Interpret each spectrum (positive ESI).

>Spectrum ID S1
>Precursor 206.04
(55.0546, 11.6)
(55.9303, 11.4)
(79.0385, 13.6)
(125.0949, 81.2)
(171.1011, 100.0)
Small ions: 79.0385 C2H7O3+. RT 456 s.

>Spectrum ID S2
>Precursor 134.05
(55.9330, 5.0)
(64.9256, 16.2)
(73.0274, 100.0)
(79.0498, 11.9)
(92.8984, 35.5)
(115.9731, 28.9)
Likely inorganic or metal-containing ion. This scan alone may not settle the call. RT 457 s.

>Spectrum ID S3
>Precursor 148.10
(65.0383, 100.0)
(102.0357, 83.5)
Likely inorganic or metal-containing ion. This scan alone may not settle the call. RT 457 s.

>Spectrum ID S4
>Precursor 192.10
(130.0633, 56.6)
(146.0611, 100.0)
Likely inorganic or metal-containing ion. This scan alone may not settle the call. RT 457 s.

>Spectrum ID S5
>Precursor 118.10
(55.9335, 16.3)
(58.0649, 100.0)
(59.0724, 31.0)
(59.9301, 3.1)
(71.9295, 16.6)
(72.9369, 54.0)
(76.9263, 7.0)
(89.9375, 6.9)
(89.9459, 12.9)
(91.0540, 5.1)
Not annotated. RT 457 s.

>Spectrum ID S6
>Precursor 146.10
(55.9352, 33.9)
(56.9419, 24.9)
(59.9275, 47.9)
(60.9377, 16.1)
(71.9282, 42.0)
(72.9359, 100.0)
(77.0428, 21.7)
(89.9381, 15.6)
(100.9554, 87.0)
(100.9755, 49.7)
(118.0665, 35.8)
Likely inorganic or metal-containing ion. RT 457 s.

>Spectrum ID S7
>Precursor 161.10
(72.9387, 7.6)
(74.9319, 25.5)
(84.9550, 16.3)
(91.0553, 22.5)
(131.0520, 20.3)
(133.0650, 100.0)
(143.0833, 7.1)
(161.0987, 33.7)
Likely inorganic or metal-containing ion. This scan alone may not settle the call. RT 457 s.

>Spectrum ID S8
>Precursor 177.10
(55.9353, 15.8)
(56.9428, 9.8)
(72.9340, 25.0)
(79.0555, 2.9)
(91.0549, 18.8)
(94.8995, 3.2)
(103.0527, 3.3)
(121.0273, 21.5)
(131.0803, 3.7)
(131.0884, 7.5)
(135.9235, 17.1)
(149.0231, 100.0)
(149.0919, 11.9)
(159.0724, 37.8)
Likely inorganic or metal-containing ion. This scan alone may not settle the call. RT 457 s.

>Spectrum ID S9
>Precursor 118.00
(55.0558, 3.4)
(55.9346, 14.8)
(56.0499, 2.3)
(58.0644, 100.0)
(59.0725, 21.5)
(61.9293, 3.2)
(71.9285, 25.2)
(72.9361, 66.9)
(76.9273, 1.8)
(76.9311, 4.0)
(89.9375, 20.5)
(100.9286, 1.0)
Likely inorganic or metal-containing ion. RT 457 s.

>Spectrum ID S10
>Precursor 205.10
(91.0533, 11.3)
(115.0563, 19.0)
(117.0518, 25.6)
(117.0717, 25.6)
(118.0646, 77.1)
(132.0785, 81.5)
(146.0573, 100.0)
Likely inorganic or metal-containing ion. This scan alone may not settle the call. RT 457 s.

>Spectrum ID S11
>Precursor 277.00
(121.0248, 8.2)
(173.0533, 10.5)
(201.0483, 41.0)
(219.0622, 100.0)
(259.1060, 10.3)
Likely inorganic or metal-containing ion. This scan alone may not settle the call. RT 458 s.

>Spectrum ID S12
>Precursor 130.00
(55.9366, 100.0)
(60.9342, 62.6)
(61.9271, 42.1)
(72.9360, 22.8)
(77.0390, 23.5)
Likely inorganic or metal-containing ion. This scan alone may not settle the call. RT 458 s.

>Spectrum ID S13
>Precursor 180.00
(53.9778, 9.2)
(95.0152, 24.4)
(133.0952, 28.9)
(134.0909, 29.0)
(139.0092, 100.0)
Likely inorganic or metal-containing ion. This scan alone may not settle the call. RT 458 s.

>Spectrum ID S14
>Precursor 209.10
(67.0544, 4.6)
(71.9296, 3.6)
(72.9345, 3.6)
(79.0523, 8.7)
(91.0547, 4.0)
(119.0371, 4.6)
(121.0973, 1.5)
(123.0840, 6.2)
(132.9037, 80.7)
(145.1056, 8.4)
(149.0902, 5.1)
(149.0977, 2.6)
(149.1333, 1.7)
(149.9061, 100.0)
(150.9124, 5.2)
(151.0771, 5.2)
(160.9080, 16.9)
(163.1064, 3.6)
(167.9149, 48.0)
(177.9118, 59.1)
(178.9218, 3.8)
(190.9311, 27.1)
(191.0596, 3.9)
Likely inorganic or metal-containing ion. RT 458 s.

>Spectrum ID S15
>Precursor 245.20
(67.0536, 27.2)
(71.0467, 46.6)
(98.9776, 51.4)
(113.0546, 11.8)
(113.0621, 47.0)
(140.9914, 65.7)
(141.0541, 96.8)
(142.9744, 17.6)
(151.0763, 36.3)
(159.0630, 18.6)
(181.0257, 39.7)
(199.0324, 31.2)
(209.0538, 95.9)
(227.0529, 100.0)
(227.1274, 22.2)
Likely inorganic or metal-containing ion. This scan alone may not settle the call. RT 458 s.

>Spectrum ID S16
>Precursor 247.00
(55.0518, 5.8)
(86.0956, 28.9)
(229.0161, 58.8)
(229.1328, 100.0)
Likely inorganic or metal-containing ion. This scan alone may not settle the call. RT 458 s.

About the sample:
Sample origin: Mus musculus
Instrument: ABI Sciex 5600 TripleTOF
Preparation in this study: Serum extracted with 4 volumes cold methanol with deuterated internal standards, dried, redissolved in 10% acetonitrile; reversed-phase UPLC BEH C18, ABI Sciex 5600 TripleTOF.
Treatment: none (chow diet)
Genotype: wild type
Material: serum
Data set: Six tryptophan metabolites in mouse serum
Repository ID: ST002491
